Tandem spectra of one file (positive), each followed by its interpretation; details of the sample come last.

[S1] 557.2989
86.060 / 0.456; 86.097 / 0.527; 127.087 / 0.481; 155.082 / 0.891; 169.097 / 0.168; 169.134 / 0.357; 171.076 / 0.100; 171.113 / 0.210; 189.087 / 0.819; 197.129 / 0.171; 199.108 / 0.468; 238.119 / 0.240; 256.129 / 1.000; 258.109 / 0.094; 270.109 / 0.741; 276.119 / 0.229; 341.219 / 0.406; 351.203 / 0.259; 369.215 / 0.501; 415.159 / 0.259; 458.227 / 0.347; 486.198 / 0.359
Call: Small ions: 171.076 C7H11N2O3+, 169.134 C9H17N2O+, 169.097 C8H13N2O2+, 155.082 C7H11N2O2+, 127.087 C6H11N2O+, 86.097 C5H12N+, 86.060 C4H8NO+. Commonly read as 86.097 (leucine or isoleucine immonium), though other structures fit. No confident formula. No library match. RT 105 s.

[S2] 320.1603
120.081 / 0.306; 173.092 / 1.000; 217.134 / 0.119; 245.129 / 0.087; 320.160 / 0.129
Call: [M+H]+ of C16H21N3O4; probably Phe-Pro-Gly, NC(Cc1ccccc1)C(=O)N1CCCC1C(=O)NCC(=O)O or a near isomer. Likely class: Carboxylic acids and derivatives. Confidence 0.81. RT 110 s.
Candidates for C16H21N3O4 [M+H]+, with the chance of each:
  Phe-Pro-Gly, NC(Cc1ccccc1)C(=O)N1CCCC1C(=O)NCC(=O)O: 81%
  other: 19%
Peak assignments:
  120.081: C8H10N+
  173.092: C7H13N2O3+
  217.134: C13H17N2O+
  245.129: C14H17N2O2+ (C2H5NO2 lost)
  320.160: precursor

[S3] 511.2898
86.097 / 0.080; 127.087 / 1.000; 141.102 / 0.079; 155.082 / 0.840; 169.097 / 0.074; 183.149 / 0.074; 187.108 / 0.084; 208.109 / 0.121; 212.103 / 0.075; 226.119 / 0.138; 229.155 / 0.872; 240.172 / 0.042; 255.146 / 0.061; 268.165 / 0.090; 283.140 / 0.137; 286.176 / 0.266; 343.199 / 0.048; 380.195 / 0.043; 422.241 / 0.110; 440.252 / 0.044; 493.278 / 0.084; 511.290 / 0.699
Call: C23H39N6O7+; most likely C23H38N6O7 as [M+H]+. No structure assigned. Confidence 0.77. RT 114 s.
Peak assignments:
  86.097: C5H12N+
  127.087: C6H11N2O+
  141.102: C7H13N2O+
  155.082: C7H11N2O2+
  169.097: C8H13N2O2+
  183.149: C10H19N2O+
  187.108: C8H15N2O3+
  208.109: C10H14N3O2+
  212.103: C9H14N3O3+
  226.119: C10H16N3O3+
  229.155: C11H21N2O3+
  283.140: C12H19N4O4+
  286.176: C13H24N3O4+
  343.199: C15H27N4O5+
  422.241: C20H32N5O5+ (C3H7NO2 lost)
  493.278: C23H37N6O6+ (H2O lost)
  511.290: precursor

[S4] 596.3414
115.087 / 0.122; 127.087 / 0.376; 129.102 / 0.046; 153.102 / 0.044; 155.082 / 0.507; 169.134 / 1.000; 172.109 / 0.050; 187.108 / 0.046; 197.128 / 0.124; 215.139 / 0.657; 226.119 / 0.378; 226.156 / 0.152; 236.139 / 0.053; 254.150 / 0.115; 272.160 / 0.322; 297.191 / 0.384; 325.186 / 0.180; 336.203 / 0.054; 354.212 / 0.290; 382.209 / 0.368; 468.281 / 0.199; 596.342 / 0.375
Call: C27H46N7O8+; most likely C27H45N7O8 as [M+H]+. No structure assigned. Likely class: Polypeptides. Confidence 0.78. RT 122 s.
Peak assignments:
  115.087: C5H11N2O+
  127.087: C6H11N2O+
  129.102: C6H13N2O+
  153.102: C8H13N2O+
  155.082: C7H11N2O2+
  169.134: C9H17N2O+
  172.109: C7H14N3O2+
  187.108: C8H15N2O3+
  197.128: C10H17N2O2+
  215.139: C10H19N2O3+
  226.119: C10H16N3O3+
  226.156: C11H20N3O2+
  236.139: C12H18N3O2+
  254.150: C12H20N3O3+
  272.160: C12H22N3O4+
  382.209: C17H28N5O5+
  468.281: C22H38N5O6+
  596.342: precursor

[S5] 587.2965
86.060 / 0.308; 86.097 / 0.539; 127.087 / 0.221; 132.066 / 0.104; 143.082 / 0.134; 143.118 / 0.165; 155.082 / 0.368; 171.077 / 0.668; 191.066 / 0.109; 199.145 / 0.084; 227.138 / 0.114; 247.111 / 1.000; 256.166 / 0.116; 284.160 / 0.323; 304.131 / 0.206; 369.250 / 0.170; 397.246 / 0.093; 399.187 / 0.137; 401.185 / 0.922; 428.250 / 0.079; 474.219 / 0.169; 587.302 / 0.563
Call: Small ions: 171.077 C7H11N2O3+, 155.082 C7H11N2O2+, 143.118 C7H15N2O+, 143.082 C6H11N2O2+, 132.066 C5H10NO3+, 127.087 C6H11N2O+, 86.097 C5H12N+, 86.060 C4H8NO+. Commonly read as 86.097 (leucine or isoleucine immonium), though other structures fit. No confident formula. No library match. RT 122 s.

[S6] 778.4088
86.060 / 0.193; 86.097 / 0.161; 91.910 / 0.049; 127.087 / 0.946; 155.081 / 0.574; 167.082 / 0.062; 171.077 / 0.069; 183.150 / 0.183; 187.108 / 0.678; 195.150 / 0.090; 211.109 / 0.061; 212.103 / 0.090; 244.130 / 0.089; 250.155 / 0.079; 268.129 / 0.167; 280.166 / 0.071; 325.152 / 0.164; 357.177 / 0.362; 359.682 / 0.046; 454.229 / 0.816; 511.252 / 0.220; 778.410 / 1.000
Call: C35H56N9O11+; most likely C35H55N9O11 as [M+H]+. No structure assigned. Likely class: Polypeptides. This scan alone may not settle the call. Confidence 0.76. RT 123 s.
Peak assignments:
  86.060: C4H8NO+
  86.097: C5H12N+
  127.087: C6H11N2O+
  155.081: C7H11N2O2+
  167.082: C8H11N2O2+
  171.077: C7H11N2O3+
  183.150: C10H19N2O+
  187.108: C8H15N2O3+
  195.150: C11H19N2O+
  212.103: C9H14N3O3+
  250.155: C13H20N3O2+
  280.166: C14H22N3O3+
  778.410: precursor

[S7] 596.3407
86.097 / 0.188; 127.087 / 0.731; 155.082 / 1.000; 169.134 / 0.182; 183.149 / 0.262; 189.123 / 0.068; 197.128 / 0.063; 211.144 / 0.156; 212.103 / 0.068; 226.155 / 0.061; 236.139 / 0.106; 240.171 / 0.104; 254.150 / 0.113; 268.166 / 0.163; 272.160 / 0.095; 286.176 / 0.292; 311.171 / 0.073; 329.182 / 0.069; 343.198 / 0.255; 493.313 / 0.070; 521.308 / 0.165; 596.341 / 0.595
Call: C27H46N7O8+; most likely C27H45N7O8 as [M+H]+. No structure assigned. Confidence 0.75. RT 128 s.
Peak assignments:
  86.097: C5H12N+
  127.087: C6H11N2O+
  155.082: C7H11N2O2+
  169.134: C9H17N2O+
  183.149: C10H19N2O+
  189.123: C8H17N2O3+
  197.128: C10H17N2O2+
  211.144: C11H19N2O2+
  212.103: C9H14N3O3+
  226.155: C11H20N3O2+
  236.139: C12H18N3O2+
  240.171: C12H22N3O2+
  254.150: C12H20N3O3+
  268.166: C13H22N3O3+
  272.160: C12H22N3O4+
  286.176: C13H24N3O4+
  329.182: C14H25N4O5+
  343.198: C15H27N4O5+
  493.313: C24H41N6O5+
  521.308: C25H41N6O6+ (C2H5NO2 lost)
  596.341: precursor

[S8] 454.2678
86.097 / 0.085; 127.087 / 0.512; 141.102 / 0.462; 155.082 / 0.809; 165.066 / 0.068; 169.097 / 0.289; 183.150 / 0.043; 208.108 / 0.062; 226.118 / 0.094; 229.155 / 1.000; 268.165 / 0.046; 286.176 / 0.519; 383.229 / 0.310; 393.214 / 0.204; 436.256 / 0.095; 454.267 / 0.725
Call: C21H36N5O6+; most likely C21H35N5O6 as [M+H]+. No structure assigned. Confidence 0.81. RT 129 s.
Peak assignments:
  86.097: C5H12N+
  127.087: C6H11N2O+
  141.102: C7H13N2O+
  155.082: C7H11N2O2+
  165.066: C8H9N2O2+
  169.097: C8H13N2O2+
  183.150: C10H19N2O+
  208.108: C10H14N3O2+
  226.118: C10H16N3O3+
  229.155: C11H21N2O3+
  268.165: C13H22N3O3+
  286.176: C13H24N3O4+
  383.229: C18H31N4O5+ (C3H5NO lost)
  393.214: C19H29N4O5+ (C2H7NO lost)
  436.256: C21H34N5O5+ (H2O lost)
  454.267: precursor

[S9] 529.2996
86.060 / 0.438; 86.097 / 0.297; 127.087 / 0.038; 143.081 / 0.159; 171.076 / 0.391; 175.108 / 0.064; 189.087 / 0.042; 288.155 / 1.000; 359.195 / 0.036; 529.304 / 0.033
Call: C23H41N6O8+; most likely C23H40N6O8 as [M+H]+. No structure assigned. Confidence 0.73. RT 130 s.
Peak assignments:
  86.060: C4H8NO+
  86.097: C5H12N+
  143.081: C6H11N2O2+
  171.076: C7H11N2O3+
  175.108: C7H15N2O3+
  189.087: C7H13N2O4+
  288.155: C12H22N3O5+
  529.304: precursor

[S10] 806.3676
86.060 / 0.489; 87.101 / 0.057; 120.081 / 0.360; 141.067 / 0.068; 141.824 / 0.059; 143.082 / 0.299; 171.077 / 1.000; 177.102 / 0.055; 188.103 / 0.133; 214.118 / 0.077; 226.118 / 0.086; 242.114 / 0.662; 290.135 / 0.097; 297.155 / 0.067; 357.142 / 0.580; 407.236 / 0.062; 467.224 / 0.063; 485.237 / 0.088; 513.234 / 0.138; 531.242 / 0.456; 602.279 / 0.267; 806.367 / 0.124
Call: C35H52N9O13+; most likely C35H51N9O13 as [M+H]+. No structure assigned. Confidence 0.74. RT 131 s.
Candidates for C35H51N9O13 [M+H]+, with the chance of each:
  CC(NC(=O)C(NC(=O)CNC(=O)C(CC(=O)O)NC(=O)C(C)NC(=O)CNC(=O)C1CC(O)CN1C(=O)C(Cc1ccccc1)NC(=O)CN)C(C)C)C(=O)O (in silico): 14%
  other: 86%
Peak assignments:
  86.060: C4H8NO+
  120.081: C8H10N+
  143.082: C6H11N2O2+
  171.077: C7H11N2O3+
  177.102: C10H13N2O+
  188.103: C7H14N3O3+
  214.118: C9H16N3O3+
  226.118: C10H16N3O3+
  242.114: C10H16N3O4+
  806.367: precursor

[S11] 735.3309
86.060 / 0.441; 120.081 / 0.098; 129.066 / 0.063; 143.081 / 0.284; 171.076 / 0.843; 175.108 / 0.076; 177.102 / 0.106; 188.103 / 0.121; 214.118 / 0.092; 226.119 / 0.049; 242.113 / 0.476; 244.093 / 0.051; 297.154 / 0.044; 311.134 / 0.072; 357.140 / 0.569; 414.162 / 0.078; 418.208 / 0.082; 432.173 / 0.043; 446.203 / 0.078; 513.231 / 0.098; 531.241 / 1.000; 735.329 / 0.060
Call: C32H47N8O12+; most likely C32H46N8O12 as [M+H]+. No structure assigned. Confidence 0.81. RT 133 s.
Candidates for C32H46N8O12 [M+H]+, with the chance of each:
  CC(NC(=O)CNC(=O)C1CC(O)CN1C(=O)C(Cc1ccccc1)NC(=O)CN)C(=O)NC(CC(=O)O)C(=O)NCC(=O)NC(C(=O)O)C(C)C (in silico): 14%
  other: 86%
Peak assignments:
  86.060: C4H8NO+
  120.081: C8H10N+
  129.066: C5H9N2O2+
  143.081: C6H11N2O2+
  171.076: C7H11N2O3+
  175.108: C7H15N2O3+
  177.102: C10H13N2O+
  188.103: C7H14N3O3+
  214.118: C9H16N3O3+
  226.119: C10H16N3O3+
  242.113: C10H16N3O4+
  297.154: C12H25O8+
  432.173: C16H26N5O9+
  531.241: C21H35N6O10+
  735.329: precursor

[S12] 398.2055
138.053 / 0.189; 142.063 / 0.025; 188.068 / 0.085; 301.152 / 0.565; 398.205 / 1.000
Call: Tentatively Phe-Leu-Pro, CC(C)CC(NC(=O)C(N)Cc1ccccc1)C(=O)N1CCCC1C(=O)O or a related isomer (C20H29N3O4, [M+Na]+). Likely class: Carboxylic acids and derivatives. Confidence 0.51. RT 144 s.
Candidates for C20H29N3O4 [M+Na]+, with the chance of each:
  Phe-Ile-Pro, CCC(C)C(NC(=O)C(N)Cc1ccccc1)C(=O)N1CCCC1C(=O)O: 10%
  Phe-Leu-Pro, CC(C)CC(NC(=O)C(N)Cc1ccccc1)C(=O)N1CCCC1C(=O)O: 10%
  other: 80%
Peak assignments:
  138.053: C5H9NNaO2+
  142.063: C8H9NNa+
  188.068: C9H11NNaO2+
  301.152: C15H22N2NaO3+ (C5H7NO lost)
  398.205: precursor

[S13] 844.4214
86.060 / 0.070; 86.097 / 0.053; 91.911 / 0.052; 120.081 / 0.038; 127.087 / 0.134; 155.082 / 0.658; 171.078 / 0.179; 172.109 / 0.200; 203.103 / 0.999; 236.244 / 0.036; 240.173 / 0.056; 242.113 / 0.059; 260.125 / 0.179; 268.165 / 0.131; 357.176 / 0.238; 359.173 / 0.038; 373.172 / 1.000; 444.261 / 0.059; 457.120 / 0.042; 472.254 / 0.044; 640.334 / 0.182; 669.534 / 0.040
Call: Best ion formula, uncertain: C39H58N9O12+. Confidence 0.53. RT 153 s.
Peak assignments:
  86.060: C4H8NO+
  86.097: C5H12N+
  127.087: C6H11N2O+
  155.082: C7H11N2O2+
  172.109: C7H14N3O2+
  203.103: C8H15N2O4+
  268.165: C13H22N3O3+

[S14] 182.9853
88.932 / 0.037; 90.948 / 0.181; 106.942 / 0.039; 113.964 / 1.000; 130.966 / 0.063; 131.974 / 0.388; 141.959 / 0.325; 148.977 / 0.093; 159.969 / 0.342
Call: Likely inorganic or metal-containing ion. Confidence 0.80. RT 154 s.

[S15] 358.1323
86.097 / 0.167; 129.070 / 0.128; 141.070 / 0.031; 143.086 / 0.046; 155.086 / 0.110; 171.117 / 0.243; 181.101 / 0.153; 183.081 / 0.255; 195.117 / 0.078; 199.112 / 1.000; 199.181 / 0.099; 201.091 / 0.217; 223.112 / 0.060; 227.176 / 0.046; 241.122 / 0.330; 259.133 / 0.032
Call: Best ion formula, uncertain: C16H24NO6S+. Confidence 0.70. RT 157 s.
Peak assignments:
  129.070: C10H9+
  143.086: C11H11+
  155.086: C12H11+
  171.117: C13H15+
  181.101: C14H13+
  183.081: C13H11O+
  195.117: C15H15+
  199.112: C14H15O+
  201.091: C13H13O2+

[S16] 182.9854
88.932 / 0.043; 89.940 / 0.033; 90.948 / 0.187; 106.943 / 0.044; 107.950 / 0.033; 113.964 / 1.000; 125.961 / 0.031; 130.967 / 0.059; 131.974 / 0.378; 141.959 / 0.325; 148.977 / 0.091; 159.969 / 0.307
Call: Likely inorganic or metal-containing ion. Confidence 0.80. RT 159 s.

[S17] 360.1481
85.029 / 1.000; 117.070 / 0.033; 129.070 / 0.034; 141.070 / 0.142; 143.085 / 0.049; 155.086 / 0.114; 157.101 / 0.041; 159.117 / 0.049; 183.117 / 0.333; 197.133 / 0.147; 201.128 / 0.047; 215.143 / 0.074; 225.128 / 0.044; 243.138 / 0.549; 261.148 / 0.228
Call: Small ions: 155.086 C12H11+, 141.070 C11H9+, 85.029 C4H5O2+. Formula candidates: C19H23ClN3O2+ 0.26. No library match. RT 160 s.

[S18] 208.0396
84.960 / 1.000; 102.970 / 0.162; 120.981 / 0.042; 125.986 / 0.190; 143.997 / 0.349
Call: Reads as calcium adduct ion (CaC7H10N3O2+). Confidence 0.80. RT 163 s.

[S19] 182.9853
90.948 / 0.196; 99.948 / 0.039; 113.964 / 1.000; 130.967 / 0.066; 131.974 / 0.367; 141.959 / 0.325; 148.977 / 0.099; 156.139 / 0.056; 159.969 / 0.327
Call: Likely inorganic or metal-containing ion. Confidence 0.80. RT 174 s.

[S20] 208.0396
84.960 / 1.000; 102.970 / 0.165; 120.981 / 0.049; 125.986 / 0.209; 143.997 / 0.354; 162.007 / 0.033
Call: Reads as calcium adduct ion (CaC7H10N3O2+). Confidence 0.80. RT 175 s.

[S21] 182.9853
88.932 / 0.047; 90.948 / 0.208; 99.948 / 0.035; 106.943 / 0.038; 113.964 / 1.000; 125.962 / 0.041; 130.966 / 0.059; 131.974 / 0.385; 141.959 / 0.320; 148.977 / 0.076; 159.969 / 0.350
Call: Likely inorganic or metal-containing ion. Confidence 0.80. RT 180 s.

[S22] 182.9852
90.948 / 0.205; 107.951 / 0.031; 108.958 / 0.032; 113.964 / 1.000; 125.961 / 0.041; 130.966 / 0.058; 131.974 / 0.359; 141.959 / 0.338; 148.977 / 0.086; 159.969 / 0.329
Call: Likely inorganic or metal-containing ion. Confidence 0.80. RT 185 s.

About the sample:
Source: Pseudomonas chlororaphis
Mass spectrometer: Q Exactive
Study design: Interaction between Pseudomonas chlororaphis PCL1606 and Bacillus amyloliquefaciens FZB42 on King's B agar was studied by metabolomics. Monocultures, co-cultures with wild-type Bacillus and with a glpK mutant (Mut5) were sampled at 24 and 48 h, alongside medium controls.
Treatment: monoculture
Medium: King's B agar
Strain: PCL1606
Time: 48 h
Title: PCL1606-amyloliquefaciens defin
